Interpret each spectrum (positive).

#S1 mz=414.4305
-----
{74.0598, 999} "C3H8NO+"
{119.0845, 644}
{57.0703, 231} "C4H9+"
{56.0497, 187} "C3H6N+"
{91.0541, 104}
{71.0864, 95} "C5H11+"
{75.0618, 92}
{144.0806, 83}
{135.0783, 83}
{149.0716, 82}
{95.0839, 81}
{117.0689, 80}
{140.0444, 65}
{116.0524, 57}
{85.0997, 56}
{103.0531, 54}
{100.1200, 43}
{120.0878, 42}
-----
Best ion formula, uncertain: C26H56NO2+. A better scan would help confirm this. Observed at 7.1 min.

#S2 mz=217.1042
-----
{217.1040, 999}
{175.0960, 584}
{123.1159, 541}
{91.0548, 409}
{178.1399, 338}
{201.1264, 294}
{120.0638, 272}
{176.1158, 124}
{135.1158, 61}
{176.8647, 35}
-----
Fragments with one fitting formula: 91.0548 C7H7+. Possible markers: 91.0548 (benzyl or tropylium). Observed at 7.0 min.

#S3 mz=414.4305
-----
{74.0596, 999} "C3H8NO+"
{119.0855, 783}
{57.0704, 308} "C4H9+"
{56.0497, 111} "C3H6N+"
{71.0846, 99} "C5H11+"
{75.0650, 77}
{69.0336, 67} "C4H5O+"
{57.0334, 60} "C3H5O+"
{67.0527, 57}
{86.1040, 57}
{79.0535, 50} "C6H7+"
{107.0862, 50} "C8H11+"
{58.0733, 42}
{55.0547, 41} "C4H7+"
{91.0543, 37}
{398.1689, 33}
{215.0871, 30}
{81.0685, 28}
-----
Best ion formula, uncertain: C26H56NO2+. Observed at 7.1 min.

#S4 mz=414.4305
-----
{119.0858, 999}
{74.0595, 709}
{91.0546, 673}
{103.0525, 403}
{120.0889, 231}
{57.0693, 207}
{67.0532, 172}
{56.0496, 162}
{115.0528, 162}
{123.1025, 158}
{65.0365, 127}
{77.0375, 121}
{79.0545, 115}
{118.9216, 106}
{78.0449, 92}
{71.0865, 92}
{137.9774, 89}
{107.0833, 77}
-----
Best ion formula, uncertain: C26H56NO2+. A better scan would help confirm this. Observed at 7.1 min.

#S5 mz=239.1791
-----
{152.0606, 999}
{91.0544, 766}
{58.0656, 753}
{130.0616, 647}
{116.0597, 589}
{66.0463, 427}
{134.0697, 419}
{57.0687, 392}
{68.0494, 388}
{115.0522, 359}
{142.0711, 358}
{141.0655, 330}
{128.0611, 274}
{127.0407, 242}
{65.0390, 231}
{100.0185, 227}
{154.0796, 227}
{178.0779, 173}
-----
Best ion formula, uncertain: C18H23+. A better scan would help confirm this. Some main peaks are unassigned, so the spectrum may be mixed. Observed at 7.1 min.

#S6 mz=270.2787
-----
{58.0654, 999} "C3H8N+"
{57.0703, 249} "C4H9+"
{81.0425, 191}
{129.0696, 188}
{103.0272, 161}
{72.0441, 139} "C3H6NO+"
{55.0548, 107} "C4H7+"
{122.0840, 100}
{156.0532, 96}
{104.0484, 92}
{66.0348, 72}
{54.0334, 69} "C3H4N+"
{85.0841, 54}
{51.9408, 38}
{77.0396, 31}
-----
Best ion formula, uncertain: C17H36NO+. Observed at 7.0 min.
Chance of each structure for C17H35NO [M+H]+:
  11% Capsi-amide, CC(=O)NCCCCCCCCCCCCC(C)C
  89% other

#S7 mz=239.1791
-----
{91.0539, 999} "C7H7+"
{155.0837, 725}
{141.0673, 628}
{128.0615, 597} "C10H8+•"
{79.0543, 583} "C6H7+"
{77.0380, 582} "C6H5+"
{67.0547, 575} "C5H7+"
{154.0769, 424} "C12H10+•"
{156.0898, 369}
{129.0673, 362}
{153.0692, 333} "C12H9+"
{131.0854, 283} "C10H11+"
{102.0906, 237}
{80.0616, 235}
{65.0385, 231} "C5H5+"
{57.0690, 213} "C4H9+"
{105.0682, 210}
{53.0386, 192} "C4H5+"
-----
Best ion formula, uncertain: C18H23+. Observed at 7.1 min.

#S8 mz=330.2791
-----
{67.0541, 999} "C5H7+"
{81.0696, 559} "C6H9+"
{55.0546, 490} "C4H7+"
{79.0537, 177} "C6H7+"
{65.0395, 142} "C5H5+"
{80.0583, 96}
{83.0848, 73} "C6H11+"
{66.0446, 61}
{141.0675, 39}
{91.0528, 39}
{187.0971, 30}
{82.0722, 23}
{57.0687, 21}
{69.0774, 17}
{69.0323, 16}
{128.0610, 12}
-----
Best ion formula, uncertain: C22H36NO+. A better scan would help confirm this. Observed at 7.1 min.

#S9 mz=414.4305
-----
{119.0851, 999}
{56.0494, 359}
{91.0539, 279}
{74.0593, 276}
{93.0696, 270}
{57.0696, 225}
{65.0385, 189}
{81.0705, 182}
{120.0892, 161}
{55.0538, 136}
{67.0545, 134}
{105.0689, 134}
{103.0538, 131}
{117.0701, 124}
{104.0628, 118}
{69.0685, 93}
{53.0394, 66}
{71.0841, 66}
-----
Best ion formula, uncertain: C26H56NO2+. A better scan would help confirm this. Observed at 7.1 min.

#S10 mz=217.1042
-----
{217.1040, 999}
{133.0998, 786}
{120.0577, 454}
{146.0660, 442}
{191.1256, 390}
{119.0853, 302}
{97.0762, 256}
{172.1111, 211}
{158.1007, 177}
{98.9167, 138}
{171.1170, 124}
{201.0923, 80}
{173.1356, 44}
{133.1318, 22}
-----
Fragments with one fitting formula: 171.1170 C13H15+, 119.0853 C9H11+, 97.0762 C5H9N2+. Observed at 7.0 min.

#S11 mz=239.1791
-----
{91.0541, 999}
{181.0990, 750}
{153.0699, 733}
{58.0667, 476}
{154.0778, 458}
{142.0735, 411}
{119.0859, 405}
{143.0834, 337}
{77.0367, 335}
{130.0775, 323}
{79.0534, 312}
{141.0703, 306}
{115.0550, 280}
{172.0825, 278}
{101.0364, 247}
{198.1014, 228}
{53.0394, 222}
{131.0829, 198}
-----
Best ion formula, uncertain: C18H23+. Some main peaks are unassigned, so the spectrum may be mixed. Observed at 7.1 min.

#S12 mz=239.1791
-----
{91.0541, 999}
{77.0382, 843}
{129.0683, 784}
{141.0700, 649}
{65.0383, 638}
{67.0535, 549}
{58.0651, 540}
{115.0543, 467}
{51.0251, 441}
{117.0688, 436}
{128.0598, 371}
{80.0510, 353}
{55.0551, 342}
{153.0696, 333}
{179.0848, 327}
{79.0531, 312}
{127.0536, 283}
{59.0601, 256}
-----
Best ion formula, uncertain: C18H23+. Observed at 7.1 min.

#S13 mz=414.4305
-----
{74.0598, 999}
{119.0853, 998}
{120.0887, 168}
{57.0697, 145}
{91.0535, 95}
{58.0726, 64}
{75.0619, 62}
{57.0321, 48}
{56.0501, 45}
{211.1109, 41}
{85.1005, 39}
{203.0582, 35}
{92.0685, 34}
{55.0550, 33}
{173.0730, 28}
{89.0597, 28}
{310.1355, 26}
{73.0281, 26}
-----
Best ion formula, uncertain: C26H56NO2+. Observed at 7.1 min.

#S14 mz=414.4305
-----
{119.0852, 999}
{74.0595, 975} "C3H8NO+"
{57.0699, 354} "C4H9+"
{71.0857, 214} "C5H11+"
{57.0526, 128}
{120.0877, 96}
{55.0539, 80} "C4H7+"
{107.0849, 76} "C8H11+"
{95.0839, 62}
{117.0693, 62}
{75.0626, 58}
{149.0220, 56}
{60.0440, 51} "C2H6NO+"
{69.0331, 38}
{57.0345, 38}
{111.0460, 37}
{212.2400, 36}
{97.1029, 34}
-----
Best ion formula, uncertain: C26H56NO2+. Observed at 7.1 min.

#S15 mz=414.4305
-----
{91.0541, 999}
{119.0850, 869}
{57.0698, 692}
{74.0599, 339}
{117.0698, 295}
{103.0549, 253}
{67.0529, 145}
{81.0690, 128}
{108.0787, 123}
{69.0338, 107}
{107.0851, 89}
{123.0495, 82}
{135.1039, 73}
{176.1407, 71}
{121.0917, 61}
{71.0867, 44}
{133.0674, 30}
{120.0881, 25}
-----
Best ion formula, uncertain: C26H56NO2+. A better scan would help confirm this. Observed at 7.1 min.

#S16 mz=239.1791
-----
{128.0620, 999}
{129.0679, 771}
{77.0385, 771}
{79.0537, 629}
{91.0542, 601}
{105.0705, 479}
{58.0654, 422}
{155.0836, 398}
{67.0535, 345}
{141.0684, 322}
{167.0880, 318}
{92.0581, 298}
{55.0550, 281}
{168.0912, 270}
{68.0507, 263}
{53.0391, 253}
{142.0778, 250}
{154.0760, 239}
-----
Best ion formula, uncertain: C18H23+. Observed at 7.1 min.

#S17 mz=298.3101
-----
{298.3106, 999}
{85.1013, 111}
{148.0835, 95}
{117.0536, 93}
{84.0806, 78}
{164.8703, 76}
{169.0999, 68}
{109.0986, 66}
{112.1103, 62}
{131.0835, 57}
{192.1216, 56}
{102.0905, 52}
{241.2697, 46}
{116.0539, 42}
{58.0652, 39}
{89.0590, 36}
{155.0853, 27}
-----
Ion C19H40NO+, likely [M+H]+ of C19H39NO; structure open. Observed at 7.0 min.

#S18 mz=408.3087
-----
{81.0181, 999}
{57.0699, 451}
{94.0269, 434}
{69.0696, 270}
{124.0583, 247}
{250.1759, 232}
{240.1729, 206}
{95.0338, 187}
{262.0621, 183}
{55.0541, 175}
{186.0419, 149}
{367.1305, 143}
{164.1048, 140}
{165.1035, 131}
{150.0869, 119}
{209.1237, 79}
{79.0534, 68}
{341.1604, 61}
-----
Ranked ion formulas (unconfirmed): C24H42NO4+ (score 0.22, explains 58%). Fragments with one fitting formula: 79.0534 C6H7+, 69.0696 C5H9+, 57.0699 C4H9+, 55.0541 C4H7+. Observed at 7.1 min.

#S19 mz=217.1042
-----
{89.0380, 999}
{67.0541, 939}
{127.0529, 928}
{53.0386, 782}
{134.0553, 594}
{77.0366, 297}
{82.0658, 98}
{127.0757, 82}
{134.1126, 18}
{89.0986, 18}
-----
Fragments with one fitting formula: 89.0380 C7H5+, 67.0541 C5H7+, 53.0386 C4H5+. Observed at 7.1 min.

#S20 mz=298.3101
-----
{58.0652, 999} "C3H8N+"
{57.0690, 379} "C4H9+"
{80.0575, 128}
{71.0841, 127}
{92.0238, 125}
{95.0596, 113}
{143.0862, 110}
{107.0585, 94}
{142.0826, 84}
{81.0683, 77}
{203.7952, 51}
{84.0796, 46}
{170.1046, 42}
{240.2685, 19}
-----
Ion C19H40NO+, likely [M+H]+ of C19H39NO; structure open. Observed at 7.0 min.
Chance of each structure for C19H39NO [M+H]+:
  11% Tridemorph, CCCCCCCCCCCCCN1CC(C)OC(C)C1
  89% other

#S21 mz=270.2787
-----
{57.0703, 999} "C4H9+"
{58.0657, 733} "C3H8N+"
{84.0810, 675} "C5H10N+"
{72.0804, 439} "C4H10N+"
{70.0640, 334}
{102.0908, 295} "C5H12NO+"
{137.1131, 289}
{108.0562, 254}
{98.0797, 200}
{172.0823, 187}
{74.0600, 183} "C3H8NO+"
{240.1503, 165}
{212.2381, 151} "C14H30N+"
{93.0695, 150} "C7H9+"
{66.0325, 141}
{69.0680, 137}
{173.0956, 98}
{55.0526, 91}
-----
Best ion formula, uncertain: C17H36NO+. Observed at 7.1 min.
Chance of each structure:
  12% 4-tridecylmorpholine, CCCCCCCCCCCCCN1CCOCC1 as [M+H]+
  3% dodecyl-dimethyl-(oxiran-2-ylmethyl)azanium, CCCCCCCCCCCC[N+](C)(C)CC1CO1 as [M]+
  85% other

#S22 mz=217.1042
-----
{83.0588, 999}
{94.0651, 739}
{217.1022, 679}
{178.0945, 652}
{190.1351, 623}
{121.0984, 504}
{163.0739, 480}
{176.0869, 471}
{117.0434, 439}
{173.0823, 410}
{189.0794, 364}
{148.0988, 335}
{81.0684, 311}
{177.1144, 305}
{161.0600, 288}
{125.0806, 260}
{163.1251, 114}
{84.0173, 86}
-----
Fragments with one fitting formula: 94.0651 C6H8N+. Observed at 7.0 min.

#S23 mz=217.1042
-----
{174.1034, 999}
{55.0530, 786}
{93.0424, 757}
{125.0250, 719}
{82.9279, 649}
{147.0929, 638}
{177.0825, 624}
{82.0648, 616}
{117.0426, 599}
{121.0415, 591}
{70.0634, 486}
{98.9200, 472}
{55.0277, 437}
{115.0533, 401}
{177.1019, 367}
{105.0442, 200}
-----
Fragments with one fitting formula: 115.0533 C9H7+, 105.0442 C6H5N2+, 82.0648 C5H8N+. Observed at 7.1 min.

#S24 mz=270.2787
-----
{84.0804, 999} "C5H10N+"
{58.0648, 929} "C3H8N+"
{67.0545, 419} "C5H7+"
{236.1166, 224}
{98.0687, 209}
{121.1004, 173} "C9H13+"
{56.0501, 172} "C3H6N+"
{187.1033, 155}
{85.0842, 150}
{70.0634, 147}
{149.0695, 130}
{57.0680, 120}
{212.1555, 107}
{188.0776, 98}
{95.0596, 84}
{91.0526, 68}
{71.0837, 67}
{57.0335, 67} "C3H5O+"
-----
Best ion formula, uncertain: C17H36NO+. Observed at 7.0 min.

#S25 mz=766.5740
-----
{184.0734, 999} "C5H15NO4P+"
{766.5732, 436} "precursor"
{185.0757, 70}
{109.0996, 58}
{707.4993, 24}
{571.4921, 23}
{379.2822, 21}
{753.8574, 19}
{532.3463, 19}
{355.2597, 16}
{177.1109, 16}
{717.5343, 14}
{328.1800, 13}
{644.5698, 13}
{111.0062, 12}
{693.8177, 12}
{625.5230, 12}
{366.1971, 11}
-----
Best ion formula, uncertain: C44H81NO7P+. Observed at 7.1 min.

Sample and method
Source: Tunicata
MS platform: 6545 Q-TOF LC/MS
Study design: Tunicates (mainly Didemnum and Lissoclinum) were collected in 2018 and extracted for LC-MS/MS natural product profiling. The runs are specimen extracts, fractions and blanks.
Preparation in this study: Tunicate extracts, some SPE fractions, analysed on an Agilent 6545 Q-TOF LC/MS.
Method: Agilent 6545 Q-TOF LC/MS
Material: tunicate
Title: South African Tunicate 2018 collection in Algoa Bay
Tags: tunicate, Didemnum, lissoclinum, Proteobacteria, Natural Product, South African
